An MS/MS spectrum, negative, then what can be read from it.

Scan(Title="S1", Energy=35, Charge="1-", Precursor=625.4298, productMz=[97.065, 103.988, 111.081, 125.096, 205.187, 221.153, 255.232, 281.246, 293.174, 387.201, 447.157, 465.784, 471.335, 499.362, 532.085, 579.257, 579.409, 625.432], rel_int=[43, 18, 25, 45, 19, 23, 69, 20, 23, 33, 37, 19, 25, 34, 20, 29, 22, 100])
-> Main product ions: 499.362 C28H51O7-, 387.201 C19H31O8-, 255.232 C16H31O2-, 125.096 C8H13O-, 111.081 C7H11O-, 97.065 C6H9O-. Tentative composition C35H61O9-. RT 2.7 min.

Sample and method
Source: Homo sapiens
Acquired on: Obitrap ID-X Tribrid
Study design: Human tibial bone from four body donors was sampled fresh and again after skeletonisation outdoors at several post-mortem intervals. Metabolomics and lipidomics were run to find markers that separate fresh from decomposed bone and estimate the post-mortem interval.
Method: HILIC, negative ESI, metabolomics
Clinical group: deceased body donor
Material: tibial bone
Time: 2-10 days (fresh, pre-placement)
Decomposition stage: Fresh
Dataset: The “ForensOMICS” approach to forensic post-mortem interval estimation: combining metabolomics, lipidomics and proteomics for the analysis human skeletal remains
